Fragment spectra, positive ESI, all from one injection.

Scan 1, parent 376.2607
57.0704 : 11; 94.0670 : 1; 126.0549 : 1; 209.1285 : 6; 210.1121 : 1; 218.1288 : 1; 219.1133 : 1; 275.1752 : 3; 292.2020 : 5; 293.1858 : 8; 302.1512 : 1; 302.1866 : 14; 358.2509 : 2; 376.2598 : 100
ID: [M+H]+ of C21H33N3O3, probably CC(C)(C)C(=O)Nc1cc(NC(=O)C(C)(C)C)cc(NC(=O)C(C)(C)C)c1. Likely class: Benzene and substituted derivatives. Estimated probability 0.74. Observed at 11.0 min.
Possible structures for C21H33N3O3 [M+H]+ (probability): CC(C)(C)C(=O)Nc1cc(NC(=O)C(C)(C)C)cc(NC(=O)C(C)(C)C)c1 0.74; not listed 0.26

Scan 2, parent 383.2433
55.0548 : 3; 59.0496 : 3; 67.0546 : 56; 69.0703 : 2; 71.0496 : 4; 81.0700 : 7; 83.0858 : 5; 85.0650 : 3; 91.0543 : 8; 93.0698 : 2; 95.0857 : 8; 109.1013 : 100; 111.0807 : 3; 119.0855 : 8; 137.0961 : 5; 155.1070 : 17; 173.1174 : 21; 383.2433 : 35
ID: Ion C21H35O6+, likely [M+H]+ of C21H34O6; structure open. This scan alone may not settle the call. Estimated probability 0.75. Observed at 11.0 min.

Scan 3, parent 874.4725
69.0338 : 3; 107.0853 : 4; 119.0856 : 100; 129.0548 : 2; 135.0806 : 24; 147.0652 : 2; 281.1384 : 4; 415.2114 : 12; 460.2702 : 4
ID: Fragments with one fitting formula: 135.0806 C9H11O+, 119.0856 C9H11+. Observed at 11.2 min.

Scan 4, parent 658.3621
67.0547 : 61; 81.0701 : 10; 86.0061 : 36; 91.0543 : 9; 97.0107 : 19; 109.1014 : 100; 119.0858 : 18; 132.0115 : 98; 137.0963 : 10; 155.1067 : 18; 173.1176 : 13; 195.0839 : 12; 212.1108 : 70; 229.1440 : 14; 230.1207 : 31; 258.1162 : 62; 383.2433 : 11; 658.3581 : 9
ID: Fragments with one fitting formula: 173.1176 C9H17O3+, 155.1067 C9H15O2+, 119.0858 C9H11+, 109.1014 C8H13+, 67.0547 C5H7+. Observed at 11.2 min.

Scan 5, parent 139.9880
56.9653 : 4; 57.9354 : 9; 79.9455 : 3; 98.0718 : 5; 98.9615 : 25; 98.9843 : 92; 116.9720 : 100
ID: Reads as inorganic or metal-containing ion. Estimated probability 0.80. Observed at 11.2 min.

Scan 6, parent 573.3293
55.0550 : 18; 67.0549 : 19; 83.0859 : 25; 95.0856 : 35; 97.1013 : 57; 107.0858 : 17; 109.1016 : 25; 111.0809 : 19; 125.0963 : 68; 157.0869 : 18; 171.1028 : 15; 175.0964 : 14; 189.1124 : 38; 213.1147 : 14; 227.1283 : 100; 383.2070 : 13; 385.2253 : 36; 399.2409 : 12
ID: Fragments with one fitting formula: 125.0963 C8H13O+, 109.1016 C8H13+, 97.1013 C7H13+, 95.0856 C7H11+, 83.0859 C6H11+. Observed at 11.3 min.

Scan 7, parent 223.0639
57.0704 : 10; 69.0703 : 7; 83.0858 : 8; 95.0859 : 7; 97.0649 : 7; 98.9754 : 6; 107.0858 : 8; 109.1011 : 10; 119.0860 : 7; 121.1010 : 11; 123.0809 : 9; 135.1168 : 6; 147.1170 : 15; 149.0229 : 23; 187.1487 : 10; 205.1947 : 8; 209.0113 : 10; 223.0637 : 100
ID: Fragments with one fitting formula: 107.0858 C8H11+, 97.0649 C6H9O+, 95.0859 C7H11+, 83.0858 C6H11+, 57.0704 C4H9+. Observed at 11.4 min.

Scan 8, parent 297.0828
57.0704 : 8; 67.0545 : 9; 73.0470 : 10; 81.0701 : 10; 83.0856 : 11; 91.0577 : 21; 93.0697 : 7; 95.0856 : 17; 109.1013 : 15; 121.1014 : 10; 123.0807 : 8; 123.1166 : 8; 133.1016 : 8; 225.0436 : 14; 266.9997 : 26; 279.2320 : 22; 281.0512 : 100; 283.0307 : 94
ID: Reads as metal adduct ion. Estimated probability 0.80. Observed at 11.4 min.

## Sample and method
Acquired on: Q Exactive
Time: 0 h
Extract: C18 SPE, methanol-water (1:1)
Medium: PSB
Treatment: no food extract (control)
Method: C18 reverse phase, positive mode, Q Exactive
Run type: medium control
Dataset: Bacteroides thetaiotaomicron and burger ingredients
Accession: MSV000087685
